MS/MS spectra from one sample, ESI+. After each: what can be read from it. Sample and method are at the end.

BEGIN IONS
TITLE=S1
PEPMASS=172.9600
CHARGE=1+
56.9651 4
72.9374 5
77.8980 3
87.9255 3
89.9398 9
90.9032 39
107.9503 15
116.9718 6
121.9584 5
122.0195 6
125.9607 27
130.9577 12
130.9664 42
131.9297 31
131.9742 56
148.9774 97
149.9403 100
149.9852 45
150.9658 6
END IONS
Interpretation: Reads as inorganic or metal-containing ion. Estimated probability 0.80. Observed at 6.5 min.

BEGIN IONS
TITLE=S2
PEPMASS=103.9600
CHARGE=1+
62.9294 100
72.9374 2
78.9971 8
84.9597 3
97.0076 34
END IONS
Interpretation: Reads as inorganic or metal-containing ion. Estimated probability 0.80. Observed at 6.5 min.

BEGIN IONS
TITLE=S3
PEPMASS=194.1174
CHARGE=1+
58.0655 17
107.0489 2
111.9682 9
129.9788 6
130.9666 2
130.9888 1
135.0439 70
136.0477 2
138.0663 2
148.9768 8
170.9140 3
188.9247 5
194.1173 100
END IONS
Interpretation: Composition C11H16NO2+; not identified further. This scan alone may not settle the call. Estimated probability 0.97. Observed at 6.4 min.
Assigned peaks: 58.0655 = C3H8N+; 135.0439 = C8H7O2+ (C3H9N lost); 194.1173 = C11H16NO2+ precursor
Candidates for C11H16NO2 [M]+, with the chance of each: (4-carboxyphenyl)methyl-trimethylazanium, C[N+](C)(C)Cc1ccc(C(=O)O)cc1: 47%; not listed: 53%

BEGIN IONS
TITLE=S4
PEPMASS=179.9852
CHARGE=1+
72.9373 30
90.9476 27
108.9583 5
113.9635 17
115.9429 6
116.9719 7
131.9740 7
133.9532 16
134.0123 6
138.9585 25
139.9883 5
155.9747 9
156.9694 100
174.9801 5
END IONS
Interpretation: Reads as iron adduct ion (FeC5H6N3O+). Estimated probability 0.94. Observed at 6.4 min.

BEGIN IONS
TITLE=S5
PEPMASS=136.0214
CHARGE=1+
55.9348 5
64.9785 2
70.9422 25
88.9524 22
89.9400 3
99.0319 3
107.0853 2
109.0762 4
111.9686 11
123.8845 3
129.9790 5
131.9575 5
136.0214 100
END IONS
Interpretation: Reads as inorganic or metal-containing ion. Estimated probability 0.80. Observed at 6.4 min.

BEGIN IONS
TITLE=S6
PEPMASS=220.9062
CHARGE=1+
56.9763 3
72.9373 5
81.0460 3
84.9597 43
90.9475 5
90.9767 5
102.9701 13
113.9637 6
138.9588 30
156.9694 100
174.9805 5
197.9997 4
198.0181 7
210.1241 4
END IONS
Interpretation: Reads as inorganic or metal-containing ion. Estimated probability 0.80. Observed at 6.4 min.

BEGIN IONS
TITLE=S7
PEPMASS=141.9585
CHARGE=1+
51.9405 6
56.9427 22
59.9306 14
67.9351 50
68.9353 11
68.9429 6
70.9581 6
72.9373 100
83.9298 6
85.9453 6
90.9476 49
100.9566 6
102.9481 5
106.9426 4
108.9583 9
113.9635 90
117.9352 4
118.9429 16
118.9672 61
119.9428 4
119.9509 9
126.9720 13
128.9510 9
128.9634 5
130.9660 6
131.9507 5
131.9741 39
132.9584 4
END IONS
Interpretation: Reads as inorganic or metal-containing ion. Estimated probability 0.80. Observed at 6.4 min.

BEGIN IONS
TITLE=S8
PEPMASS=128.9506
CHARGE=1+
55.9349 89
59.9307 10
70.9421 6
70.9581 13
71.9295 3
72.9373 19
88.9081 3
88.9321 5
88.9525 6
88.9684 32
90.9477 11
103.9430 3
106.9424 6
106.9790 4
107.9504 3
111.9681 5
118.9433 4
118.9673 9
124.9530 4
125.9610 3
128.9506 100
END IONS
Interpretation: Reads as inorganic or metal-containing ion. Estimated probability 0.80. Observed at 6.5 min.

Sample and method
Mass spectrometer: Q Exactive
Sample: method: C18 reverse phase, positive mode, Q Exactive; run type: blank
Project: ONR Primary - Stool
Repository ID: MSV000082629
